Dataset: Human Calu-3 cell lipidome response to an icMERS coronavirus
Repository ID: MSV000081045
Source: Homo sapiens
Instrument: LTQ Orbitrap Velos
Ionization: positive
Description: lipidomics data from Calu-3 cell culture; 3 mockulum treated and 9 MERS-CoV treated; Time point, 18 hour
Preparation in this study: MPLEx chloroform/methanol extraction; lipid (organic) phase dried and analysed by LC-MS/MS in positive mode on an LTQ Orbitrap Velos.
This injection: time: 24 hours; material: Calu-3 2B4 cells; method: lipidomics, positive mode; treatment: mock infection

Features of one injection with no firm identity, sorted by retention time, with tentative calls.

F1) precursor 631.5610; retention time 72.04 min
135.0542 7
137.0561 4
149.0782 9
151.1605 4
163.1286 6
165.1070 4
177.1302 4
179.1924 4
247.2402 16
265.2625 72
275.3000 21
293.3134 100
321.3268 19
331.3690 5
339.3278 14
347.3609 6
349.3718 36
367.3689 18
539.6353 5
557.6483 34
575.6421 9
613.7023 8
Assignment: Best ion formula, uncertain: C41H75O4+. This scan alone may not settle the call. Much of the strong signal is not assigned to this ion.

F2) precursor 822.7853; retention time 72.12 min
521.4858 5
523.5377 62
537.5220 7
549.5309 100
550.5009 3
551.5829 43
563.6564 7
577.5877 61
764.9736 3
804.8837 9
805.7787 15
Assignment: Best ion formula, uncertain: C52H104NO5+.

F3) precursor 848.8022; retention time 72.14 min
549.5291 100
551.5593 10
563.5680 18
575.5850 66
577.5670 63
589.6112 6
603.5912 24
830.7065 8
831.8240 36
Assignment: Best ion formula, uncertain: C54H106NO5+. This scan alone may not settle the call.

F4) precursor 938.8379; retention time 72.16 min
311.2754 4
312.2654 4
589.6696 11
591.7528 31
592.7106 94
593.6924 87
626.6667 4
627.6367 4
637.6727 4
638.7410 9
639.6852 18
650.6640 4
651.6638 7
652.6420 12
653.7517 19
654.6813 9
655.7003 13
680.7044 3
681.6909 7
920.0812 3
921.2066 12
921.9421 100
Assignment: Best ion formula, uncertain: C61H110NO5+. What was isolated is the M+2 isotope of that ion.

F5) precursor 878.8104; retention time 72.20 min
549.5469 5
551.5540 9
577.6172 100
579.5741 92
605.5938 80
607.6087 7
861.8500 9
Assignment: Best ion formula, uncertain: C55H108NO6+. This scan alone may not settle the call.

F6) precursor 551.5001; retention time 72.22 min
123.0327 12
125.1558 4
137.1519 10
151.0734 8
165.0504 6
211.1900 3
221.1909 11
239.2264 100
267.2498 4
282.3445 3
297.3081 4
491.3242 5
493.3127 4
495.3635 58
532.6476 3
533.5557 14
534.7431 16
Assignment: The ion is C35H67O4+. This scan alone may not settle the call.

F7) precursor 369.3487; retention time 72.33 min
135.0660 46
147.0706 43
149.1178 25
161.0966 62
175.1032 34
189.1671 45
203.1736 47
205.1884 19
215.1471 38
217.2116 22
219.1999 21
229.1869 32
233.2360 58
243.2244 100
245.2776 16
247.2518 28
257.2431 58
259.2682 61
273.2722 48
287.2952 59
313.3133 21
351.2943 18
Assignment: The ion is C27H45+. This scan alone may not settle the call. Much of the strong signal is not assigned to this ion.

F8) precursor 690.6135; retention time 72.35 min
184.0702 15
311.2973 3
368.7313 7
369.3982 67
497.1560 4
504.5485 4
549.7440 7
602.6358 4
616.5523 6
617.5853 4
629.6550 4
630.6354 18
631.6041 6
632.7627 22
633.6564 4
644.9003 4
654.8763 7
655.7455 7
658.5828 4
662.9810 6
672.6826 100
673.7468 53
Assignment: Best ion formula, uncertain: C47H80NO2+.

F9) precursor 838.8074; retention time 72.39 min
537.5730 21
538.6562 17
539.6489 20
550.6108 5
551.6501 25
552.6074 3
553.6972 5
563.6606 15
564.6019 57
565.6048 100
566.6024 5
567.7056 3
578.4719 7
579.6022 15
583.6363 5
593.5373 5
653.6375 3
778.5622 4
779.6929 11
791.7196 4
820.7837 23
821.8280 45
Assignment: Best ion formula, uncertain: C53H106NO5+. What was isolated is the M+2 isotope of that ion.

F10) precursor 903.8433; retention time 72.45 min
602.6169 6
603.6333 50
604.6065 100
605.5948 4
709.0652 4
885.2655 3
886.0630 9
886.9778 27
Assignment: Best ion formula, uncertain: C57H111N2O5+. This ion alone may not settle the call.

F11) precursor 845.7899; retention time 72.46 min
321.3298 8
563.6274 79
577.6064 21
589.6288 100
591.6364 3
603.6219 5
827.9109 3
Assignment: Best ion formula, uncertain: C55H105O5+.

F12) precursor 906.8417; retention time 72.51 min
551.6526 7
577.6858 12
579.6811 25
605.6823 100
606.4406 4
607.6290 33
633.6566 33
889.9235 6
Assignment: Best ion formula, uncertain: C57H112NO6+.

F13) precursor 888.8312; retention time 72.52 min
561.6531 3
563.6428 11
589.6263 100 C41H81O+
591.6733 8
603.6304 12
615.6935 15
617.6731 8
871.8340 61 C57H109NO4+•
Assignment: Best ion formula, uncertain: C57H110NO5+.

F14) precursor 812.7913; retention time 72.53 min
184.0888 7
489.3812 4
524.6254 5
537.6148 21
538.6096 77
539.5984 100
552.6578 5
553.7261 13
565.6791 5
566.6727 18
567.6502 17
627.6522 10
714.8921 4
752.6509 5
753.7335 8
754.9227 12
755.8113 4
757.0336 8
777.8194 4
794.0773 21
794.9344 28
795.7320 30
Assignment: Best ion formula, uncertain: C51H104NO5+. What was isolated is the M+2 isotope of that ion.

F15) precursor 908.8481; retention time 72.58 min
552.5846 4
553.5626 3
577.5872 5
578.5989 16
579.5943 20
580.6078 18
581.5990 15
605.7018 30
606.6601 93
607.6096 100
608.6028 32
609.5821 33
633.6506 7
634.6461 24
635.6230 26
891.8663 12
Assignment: Best ion formula, uncertain: C57H112NO6+. What was isolated is the M+2 isotope of that ion.
